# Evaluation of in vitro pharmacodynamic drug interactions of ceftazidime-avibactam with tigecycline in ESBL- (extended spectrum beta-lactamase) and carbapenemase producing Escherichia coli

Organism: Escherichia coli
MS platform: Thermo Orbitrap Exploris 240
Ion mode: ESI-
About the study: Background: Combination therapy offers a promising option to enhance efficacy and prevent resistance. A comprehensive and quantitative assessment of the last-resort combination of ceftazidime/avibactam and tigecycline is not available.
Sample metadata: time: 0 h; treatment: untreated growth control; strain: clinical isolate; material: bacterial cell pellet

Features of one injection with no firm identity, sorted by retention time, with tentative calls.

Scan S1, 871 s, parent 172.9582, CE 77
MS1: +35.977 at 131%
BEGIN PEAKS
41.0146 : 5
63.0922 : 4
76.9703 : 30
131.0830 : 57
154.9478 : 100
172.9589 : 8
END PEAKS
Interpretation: The ion is C2H5O5S2-. This scan alone may not settle the call. (p = 0.92).
Peak assignments: 76.9703: CHO2S- (CH4O3S lost); 154.9478: C2H3O4S2- (H2O lost); 172.9589: C2H5O5S2- (precursor)

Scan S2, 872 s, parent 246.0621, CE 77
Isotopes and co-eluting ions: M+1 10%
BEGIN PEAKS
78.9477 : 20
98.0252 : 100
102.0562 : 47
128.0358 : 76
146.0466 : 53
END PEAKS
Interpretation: [M-H]- of C9H13NO7, probably N(2)-Succinylglutamate, O=C(O)CCC(=O)NC(CCC(=O)O)C(=O)O. Class: Carboxylic acids and derivatives. (p = 0.71).
Structure candidates for C9H13NO7 [M-H]-, most likely first: N(2)-Succinylglutamate, O=C(O)CCC(=O)NC(CCC(=O)O)C(=O)O 71%; not listed 29%
Peak assignments: 98.0252: C4H4NO2-; 102.0562: C4H8NO2-; 128.0358: C5H6NO3-; 146.0466: C5H8NO4- from *NC(CCC(=O)O)C(=O)O

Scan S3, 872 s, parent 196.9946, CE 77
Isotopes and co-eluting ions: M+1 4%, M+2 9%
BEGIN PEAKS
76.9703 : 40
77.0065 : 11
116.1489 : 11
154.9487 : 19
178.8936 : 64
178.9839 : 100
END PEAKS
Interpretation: Reads as inorganic or metal-containing ion. (p = 0.80)

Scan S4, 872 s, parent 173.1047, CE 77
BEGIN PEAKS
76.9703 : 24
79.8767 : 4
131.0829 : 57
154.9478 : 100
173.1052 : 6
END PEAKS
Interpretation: [M-H]- of C6H14N4O2, probably Arginine, NC(N)=NCCCC(N)C(=O)O. Much of the strong signal is not assigned to this ion. The spectrum may be mixed.

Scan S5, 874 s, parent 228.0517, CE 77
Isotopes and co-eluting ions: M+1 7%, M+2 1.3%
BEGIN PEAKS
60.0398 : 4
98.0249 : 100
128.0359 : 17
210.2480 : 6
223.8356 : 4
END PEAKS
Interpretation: Likely formula C9H11NO6 ([M-H]-, ion C9H10NO6-). (p = 0.75).
Structure candidates for C9H11NO6 [M-H]-, most likely first: 2-(2,5-dioxopyrrolidin-1-yl)pentanedioic acid, O=C(O)CCC(C(=O)O)N1C(=O)CCC1=O 14%; 3-(2,5-dioxopyrrolidin-1-yl)-4-methoxy-4-oxobutanoic acid, COC(=O)C(CC(=O)O)N1C(=O)CCC1=O 3%; not listed 83%
Peak assignments: 98.0249: C4H4NO2-; 128.0359: C5H6NO3-

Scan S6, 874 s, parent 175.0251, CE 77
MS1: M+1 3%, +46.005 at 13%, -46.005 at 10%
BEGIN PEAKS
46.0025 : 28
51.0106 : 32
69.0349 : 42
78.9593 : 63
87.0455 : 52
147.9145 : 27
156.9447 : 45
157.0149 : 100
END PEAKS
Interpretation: The ion is C6H7O6-. This scan alone may not settle the call. Much of the strong signal is not assigned to this ion.

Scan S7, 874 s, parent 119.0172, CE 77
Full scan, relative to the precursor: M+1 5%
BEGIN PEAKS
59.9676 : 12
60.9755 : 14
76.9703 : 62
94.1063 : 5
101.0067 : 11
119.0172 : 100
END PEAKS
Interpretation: Ion formula probably C4H7O2S-. Class: Sulfonyls. (p = 0.51).
Peak assignments: 60.9755: CHOS- (C3H6O lost); 76.9703: CHO2S- (C3H6 lost); 101.0067: C4H5OS- (H2O lost); 119.0172: C4H7O2S- (precursor)

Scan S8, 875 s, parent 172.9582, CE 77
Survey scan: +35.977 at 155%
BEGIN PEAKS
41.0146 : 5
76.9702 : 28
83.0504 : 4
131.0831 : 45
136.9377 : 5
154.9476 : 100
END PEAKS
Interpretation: The ion is C2H5O5S2-. This scan alone may not settle the call. (p = 0.92).
Peak assignments: 76.9702: CHO2S- (CH4O3S lost); 136.9377: C2HO3S2- (2 H2O lost); 154.9476: C2H3O4S2- (H2O lost)

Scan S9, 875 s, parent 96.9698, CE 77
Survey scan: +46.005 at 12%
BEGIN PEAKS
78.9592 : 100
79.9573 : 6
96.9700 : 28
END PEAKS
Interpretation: The ion is CH2ClO3-. This scan alone may not settle the call. (p = 0.91).
Structure candidates for CH3ClO3 [M-H]-, most likely first: chloromethanetriol, OC(O)(O)Cl 22%; not listed 78%
Peak assignments: 78.9592: CClO2- (H2O lost); 96.9700: CH2ClO3- (precursor)

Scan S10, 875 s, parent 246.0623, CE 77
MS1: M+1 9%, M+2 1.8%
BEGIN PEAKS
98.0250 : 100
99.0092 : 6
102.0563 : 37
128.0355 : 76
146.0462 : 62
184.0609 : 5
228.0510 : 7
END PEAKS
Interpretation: [M-H]- of C9H13NO7, probably N(2)-Succinylglutamate, O=C(O)CCC(=O)NC(CCC(=O)O)C(=O)O. Class: Carboxylic acids and derivatives. (p = 0.71).
Structure candidates for C9H13NO7 [M-H]-, most likely first: N(2)-Succinylglutamate, O=C(O)CCC(=O)NC(CCC(=O)O)C(=O)O 71%; not listed 29%
Peak assignments: 98.0250: C4H4NO2-; 99.0092: C4H3O3- from *C(=O)CCC(=O)O; 102.0563: C4H8NO2-; 128.0355: C5H6NO3-; 146.0462: C5H8NO4- from *NC(CCC(=O)O)C(=O)O; 184.0609: C8H10NO4- (CH2O3 lost); 228.0510: C9H10NO6- (H2O lost)

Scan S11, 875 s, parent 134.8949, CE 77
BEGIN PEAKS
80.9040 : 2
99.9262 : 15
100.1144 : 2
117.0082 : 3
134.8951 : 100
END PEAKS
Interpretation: Reads as inorganic or metal-containing ion. (p = 0.65)

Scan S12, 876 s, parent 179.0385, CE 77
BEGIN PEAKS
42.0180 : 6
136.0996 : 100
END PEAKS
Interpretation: Ion formula probably C6H11O4S-. This ion alone may not settle the call. Much of the strong signal is not assigned to this ion. The spectrum may be mixed.

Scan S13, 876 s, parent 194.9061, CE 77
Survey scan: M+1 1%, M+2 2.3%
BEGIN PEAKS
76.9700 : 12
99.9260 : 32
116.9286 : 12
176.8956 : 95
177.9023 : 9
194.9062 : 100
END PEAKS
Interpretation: Reads as inorganic or metal-containing ion. (p = 0.80)

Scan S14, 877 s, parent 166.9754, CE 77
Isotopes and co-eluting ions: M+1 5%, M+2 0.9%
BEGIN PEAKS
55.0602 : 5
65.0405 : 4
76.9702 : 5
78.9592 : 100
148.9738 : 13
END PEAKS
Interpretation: Likely formula C3H5O6P ([M-H]-, ion C3H4O6P-). (p = 0.89).
Structure candidates for C3H5O6P [M-H]-, most likely first: Phosphoenolpyruvate, C=C(OP(=O)(O)O)C(=O)O 21%; phosphono prop-2-eneperoxoate, C=CC(=O)OOP(=O)(O)O 5%; phosphono 2-oxopropanoate, CC(=O)C(=O)OP(=O)(O)O 5%; not listed 69%
Peak assignments: 78.9592: O3P- (C3H4O3 lost)

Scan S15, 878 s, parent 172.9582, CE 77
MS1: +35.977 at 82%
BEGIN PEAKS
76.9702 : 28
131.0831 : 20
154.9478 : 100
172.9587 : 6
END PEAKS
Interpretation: The ion is C2H5O5S2-. This scan alone may not settle the call. (p = 0.92).
Peak assignments: 76.9702: CHO2S- (CH4O3S lost); 154.9478: C2H3O4S2- (H2O lost); 172.9587: C2H5O5S2- (precursor)

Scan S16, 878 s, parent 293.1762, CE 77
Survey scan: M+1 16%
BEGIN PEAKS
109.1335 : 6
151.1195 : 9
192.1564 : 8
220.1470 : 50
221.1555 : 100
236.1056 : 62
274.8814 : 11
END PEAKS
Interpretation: Candidate ion formulas, none certain: C17H25O4- (68% of fragment height).

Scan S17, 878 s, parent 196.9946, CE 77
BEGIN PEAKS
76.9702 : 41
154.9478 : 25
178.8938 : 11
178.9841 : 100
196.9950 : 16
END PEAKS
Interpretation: Reads as inorganic or metal-containing ion. (p = 0.80)

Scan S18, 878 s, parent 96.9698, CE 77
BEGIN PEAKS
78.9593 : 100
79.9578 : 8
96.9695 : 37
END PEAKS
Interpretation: The ion is CH2ClO3-. This scan alone may not settle the call. (p = 0.91).
Structure candidates for CH3ClO3 [M-H]-, most likely first: chloromethanetriol, OC(O)(O)Cl 22%; not listed 78%
Peak assignments: 78.9593: CClO2- (H2O lost); 96.9695: CH2ClO3- (precursor)

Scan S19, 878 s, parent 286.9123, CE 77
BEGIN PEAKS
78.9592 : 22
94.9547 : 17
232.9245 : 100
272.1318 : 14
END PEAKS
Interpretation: Reads as inorganic or metal-containing ion. (p = 0.65)

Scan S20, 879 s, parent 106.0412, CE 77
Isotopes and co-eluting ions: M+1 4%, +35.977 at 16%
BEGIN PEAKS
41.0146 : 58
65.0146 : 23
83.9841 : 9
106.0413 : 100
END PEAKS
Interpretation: Likely formula C5H5N3 ([M-H]-, ion C5H4N3-). (p = 0.89).
Peak assignments: 65.0146: C3HN2- (C2H3N lost); 106.0413: C5H4N3- (precursor)

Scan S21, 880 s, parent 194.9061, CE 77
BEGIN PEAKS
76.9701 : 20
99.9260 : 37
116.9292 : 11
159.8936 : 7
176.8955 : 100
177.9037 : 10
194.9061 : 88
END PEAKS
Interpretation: Reads as inorganic or metal-containing ion. (p = 0.80)

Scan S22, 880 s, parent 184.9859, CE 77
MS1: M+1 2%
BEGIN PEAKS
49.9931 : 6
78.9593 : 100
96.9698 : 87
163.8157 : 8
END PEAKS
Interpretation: [M-H]- of C3H7O7P; a weak lead is 3-phosphoglyceric acid, O=C(O)C(O)COP(=O)(O)O or something close to it. (p = 0.52).
Structure candidates for C3H7O7P [M-H]-, most likely first: 3-phosphoglyceric acid, O=C(O)C(O)COP(=O)(O)O 41%; 2-phosphoglyceric acid, O=C(O)C(CO)OP(=O)(O)O 21%; not listed 38%
Peak assignments: 78.9593: O3P-; 96.9698: H2O4P- (C3H4O3 lost)

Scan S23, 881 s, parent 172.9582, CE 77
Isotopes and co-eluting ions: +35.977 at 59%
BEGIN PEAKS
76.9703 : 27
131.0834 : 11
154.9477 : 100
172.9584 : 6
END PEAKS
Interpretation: The ion is C2H5O5S2-. This scan alone may not settle the call. (p = 0.92).
Peak assignments: 76.9703: CHO2S- (CH4O3S lost); 154.9477: C2H3O4S2- (H2O lost); 172.9584: C2H5O5S2- (precursor)

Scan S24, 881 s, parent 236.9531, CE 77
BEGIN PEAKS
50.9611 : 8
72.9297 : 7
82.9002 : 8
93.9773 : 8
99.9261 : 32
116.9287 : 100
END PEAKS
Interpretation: Reads as inorganic or metal-containing ion. This scan alone may not settle the call. (p = 0.78)

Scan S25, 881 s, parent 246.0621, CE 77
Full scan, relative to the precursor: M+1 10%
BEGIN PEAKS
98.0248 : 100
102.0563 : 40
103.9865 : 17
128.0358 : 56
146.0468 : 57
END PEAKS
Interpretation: [M-H]- of C9H13NO7, probably N(2)-Succinylglutamate, O=C(O)CCC(=O)NC(CCC(=O)O)C(=O)O. Class: Carboxylic acids and derivatives. (p = 0.71).
Structure candidates for C9H13NO7 [M-H]-, most likely first: N(2)-Succinylglutamate, O=C(O)CCC(=O)NC(CCC(=O)O)C(=O)O 71%; not listed 29%
Peak assignments: 98.0248: C4H4NO2-; 102.0563: C4H8NO2-; 128.0358: C5H6NO3-; 146.0468: C5H8NO4- from *NC(CCC(=O)O)C(=O)O
